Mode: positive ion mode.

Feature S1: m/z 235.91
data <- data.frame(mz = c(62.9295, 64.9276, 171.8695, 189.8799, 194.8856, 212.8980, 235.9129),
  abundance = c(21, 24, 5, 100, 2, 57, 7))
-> Reads as inorganic or metal-containing ion. (p = 0.80). Retention time: 5.8 min.

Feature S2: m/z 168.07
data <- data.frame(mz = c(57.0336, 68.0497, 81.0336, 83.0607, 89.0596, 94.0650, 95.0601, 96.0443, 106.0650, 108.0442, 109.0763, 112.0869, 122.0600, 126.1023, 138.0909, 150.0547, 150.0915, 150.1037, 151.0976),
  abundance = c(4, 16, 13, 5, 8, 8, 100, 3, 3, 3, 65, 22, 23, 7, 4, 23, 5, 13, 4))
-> By mass alone: 109.0763 C6H9N2+, 95.0601 C5H7N2+, 94.0650 C6H8N+, 89.0596 C4H9O2+. Formula: undetermined. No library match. Retention time: 5.7 min.

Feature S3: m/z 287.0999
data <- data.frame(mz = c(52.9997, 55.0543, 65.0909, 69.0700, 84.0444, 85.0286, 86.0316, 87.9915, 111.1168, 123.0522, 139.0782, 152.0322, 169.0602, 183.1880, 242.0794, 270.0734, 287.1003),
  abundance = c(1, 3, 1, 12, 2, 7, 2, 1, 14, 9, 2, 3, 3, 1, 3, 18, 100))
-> By mass alone: 85.0286 C4H5O2+, 84.0444 C4H6NO+, 69.0700 C5H9+, 55.0543 C4H7+. Formula: undetermined. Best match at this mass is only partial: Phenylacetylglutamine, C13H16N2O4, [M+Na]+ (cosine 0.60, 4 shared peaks). Retention time: 5.8 min.

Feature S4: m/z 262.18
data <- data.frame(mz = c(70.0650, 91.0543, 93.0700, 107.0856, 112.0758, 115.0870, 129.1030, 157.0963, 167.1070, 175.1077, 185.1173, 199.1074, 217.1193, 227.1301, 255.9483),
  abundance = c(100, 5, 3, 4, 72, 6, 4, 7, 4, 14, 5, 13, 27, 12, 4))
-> By mass alone: 112.0758 C6H10NO+, 91.0543 C7H7+, 70.0650 C4H8N+. Possible markers: 70.0650 (proline immonium). Formula: undetermined. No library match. Retention time: 5.6 min.

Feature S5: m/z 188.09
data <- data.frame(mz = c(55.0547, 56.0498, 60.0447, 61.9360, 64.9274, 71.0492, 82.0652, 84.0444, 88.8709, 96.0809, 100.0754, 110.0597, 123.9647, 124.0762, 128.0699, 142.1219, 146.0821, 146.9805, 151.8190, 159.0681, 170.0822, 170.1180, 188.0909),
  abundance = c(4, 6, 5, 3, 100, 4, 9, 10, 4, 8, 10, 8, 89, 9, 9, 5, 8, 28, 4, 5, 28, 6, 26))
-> By mass alone: 110.0597 C6H8NO+, 100.0754 C5H10NO+, 96.0809 C6H10N+, 84.0444 C4H6NO+, 82.0652 C5H8N+, 60.0447 C2H6NO+. Formula: undetermined. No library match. Retention time: 5.6 min.

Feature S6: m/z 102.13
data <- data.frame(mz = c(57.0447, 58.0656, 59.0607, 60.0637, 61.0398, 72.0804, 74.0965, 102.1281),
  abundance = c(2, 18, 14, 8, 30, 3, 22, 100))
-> By mass alone: 58.0656 C3H8N+. Formula: undetermined. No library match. Retention time: 5.7 min.

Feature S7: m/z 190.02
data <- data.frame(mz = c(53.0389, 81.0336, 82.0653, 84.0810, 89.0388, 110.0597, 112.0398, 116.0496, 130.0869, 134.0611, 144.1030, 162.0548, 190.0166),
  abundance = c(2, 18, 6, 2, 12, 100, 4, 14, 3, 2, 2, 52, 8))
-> By mass alone: 116.0496 C8H6N+. Formula: undetermined. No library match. Retention time: 5.6 min.

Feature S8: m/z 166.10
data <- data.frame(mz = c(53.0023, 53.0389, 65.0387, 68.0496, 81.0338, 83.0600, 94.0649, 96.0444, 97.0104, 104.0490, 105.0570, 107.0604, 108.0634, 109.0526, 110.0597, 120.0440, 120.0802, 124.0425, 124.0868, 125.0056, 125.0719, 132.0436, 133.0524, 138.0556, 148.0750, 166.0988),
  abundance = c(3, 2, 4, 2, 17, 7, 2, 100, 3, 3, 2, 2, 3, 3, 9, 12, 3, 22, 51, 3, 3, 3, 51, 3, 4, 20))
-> Formula: undetermined. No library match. Retention time: 5.7 min.

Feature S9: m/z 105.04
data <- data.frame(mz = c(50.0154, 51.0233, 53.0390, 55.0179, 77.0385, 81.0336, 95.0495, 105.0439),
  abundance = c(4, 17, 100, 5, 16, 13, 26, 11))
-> Formula: undetermined. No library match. Retention time: 5.8 min.

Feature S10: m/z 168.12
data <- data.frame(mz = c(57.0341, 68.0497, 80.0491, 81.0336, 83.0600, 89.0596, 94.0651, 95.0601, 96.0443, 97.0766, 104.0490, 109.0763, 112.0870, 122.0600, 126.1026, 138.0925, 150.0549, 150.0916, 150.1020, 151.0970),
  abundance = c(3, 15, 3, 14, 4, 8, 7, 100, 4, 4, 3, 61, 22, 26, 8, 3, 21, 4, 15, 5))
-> Formula: undetermined. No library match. Retention time: 5.7 min.

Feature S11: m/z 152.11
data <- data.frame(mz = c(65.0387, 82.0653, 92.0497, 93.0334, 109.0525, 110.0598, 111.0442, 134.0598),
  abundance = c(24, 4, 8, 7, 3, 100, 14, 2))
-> Formula: undetermined. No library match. Retention time: 5.6 min.

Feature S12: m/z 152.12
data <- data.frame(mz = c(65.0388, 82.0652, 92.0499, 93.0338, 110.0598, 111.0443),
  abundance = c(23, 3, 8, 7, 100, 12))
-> By mass alone: 92.0499 C6H6N+, 65.0388 C5H5+. Formula: undetermined. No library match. Retention time: 5.7 min.

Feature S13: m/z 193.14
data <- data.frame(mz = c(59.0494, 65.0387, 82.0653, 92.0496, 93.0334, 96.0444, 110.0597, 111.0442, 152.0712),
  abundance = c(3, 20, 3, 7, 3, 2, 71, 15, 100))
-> Formula: undetermined. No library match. Retention time: 5.8 min.

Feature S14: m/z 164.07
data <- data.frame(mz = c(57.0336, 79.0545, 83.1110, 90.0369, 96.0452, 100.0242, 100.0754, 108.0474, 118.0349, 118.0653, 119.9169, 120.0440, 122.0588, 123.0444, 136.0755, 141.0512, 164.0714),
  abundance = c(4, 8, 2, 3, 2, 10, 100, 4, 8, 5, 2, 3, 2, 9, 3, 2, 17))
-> By mass alone: 123.0444 C7H7O2+, 100.0754 C5H10NO+, 79.0545 C6H7+. Formula: undetermined. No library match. Retention time: 5.7 min.

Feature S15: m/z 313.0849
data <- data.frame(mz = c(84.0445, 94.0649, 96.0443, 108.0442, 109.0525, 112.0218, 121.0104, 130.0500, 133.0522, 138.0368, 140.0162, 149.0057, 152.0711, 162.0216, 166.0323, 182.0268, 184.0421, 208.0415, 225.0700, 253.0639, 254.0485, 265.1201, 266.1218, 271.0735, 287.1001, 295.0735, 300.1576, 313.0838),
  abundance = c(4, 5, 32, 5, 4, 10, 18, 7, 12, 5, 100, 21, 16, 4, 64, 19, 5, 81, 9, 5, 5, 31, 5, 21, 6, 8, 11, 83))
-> By mass alone: 152.0711 C8H10NO2+, 130.0500 C5H8NO3+, 108.0442 C6H6NO+, 96.0443 C5H6NO+, 94.0649 C6H8N+. Formula: undetermined. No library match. Retention time: 5.8 min.

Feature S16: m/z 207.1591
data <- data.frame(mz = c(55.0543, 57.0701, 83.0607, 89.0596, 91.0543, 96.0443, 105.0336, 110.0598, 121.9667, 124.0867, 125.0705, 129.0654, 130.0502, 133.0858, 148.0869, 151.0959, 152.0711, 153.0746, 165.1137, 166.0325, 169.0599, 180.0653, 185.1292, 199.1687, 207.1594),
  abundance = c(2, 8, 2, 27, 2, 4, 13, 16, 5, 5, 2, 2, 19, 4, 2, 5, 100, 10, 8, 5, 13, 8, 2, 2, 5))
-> By mass alone: 165.1137 C8H13N4+, 124.0867 C6H10N3+, 89.0596 C4H9O2+, 57.0701 C4H9+. Possible markers: 89.0596 (polyethylene glycol unit). Formula: undetermined. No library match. Retention time: 5.7 min.

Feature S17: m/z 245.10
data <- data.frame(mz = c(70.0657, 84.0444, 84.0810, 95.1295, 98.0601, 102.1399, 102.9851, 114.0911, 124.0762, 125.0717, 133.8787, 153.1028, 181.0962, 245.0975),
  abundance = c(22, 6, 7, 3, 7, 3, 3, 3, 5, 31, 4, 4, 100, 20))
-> By mass alone: 98.0601 C5H8NO+, 84.0810 C5H10N+, 84.0444 C4H6NO+, 70.0657 C4H8N+. Possible markers: 70.0657 (proline immonium). Formula: undetermined. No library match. Retention time: 5.7 min.

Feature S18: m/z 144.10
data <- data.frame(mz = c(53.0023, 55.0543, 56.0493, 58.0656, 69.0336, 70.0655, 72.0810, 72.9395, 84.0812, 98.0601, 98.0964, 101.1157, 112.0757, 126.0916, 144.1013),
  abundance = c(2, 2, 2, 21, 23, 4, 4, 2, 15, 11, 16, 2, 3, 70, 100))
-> By mass alone: 98.0964 C6H12N+, 98.0601 C5H8NO+, 72.0810 C4H10N+, 70.0655 C4H8N+. Formula: undetermined. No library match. Retention time: 5.7 min.

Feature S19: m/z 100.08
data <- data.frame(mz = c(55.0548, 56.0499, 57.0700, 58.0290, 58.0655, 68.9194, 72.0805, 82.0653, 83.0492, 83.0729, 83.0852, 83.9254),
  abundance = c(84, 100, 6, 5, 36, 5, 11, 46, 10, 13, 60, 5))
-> Formula: undetermined. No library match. Retention time: 5.8 min.

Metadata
Sample origin: Homo sapiens
MS platform: Q Exactive
This injection: smoking: NonSmoker; clinical group: resistant hypertension patients; method: pHILIC, Q Exactive, positive mode MS/MS; material: urine; extract: chloroform/methanol/water (1:3:1)
Data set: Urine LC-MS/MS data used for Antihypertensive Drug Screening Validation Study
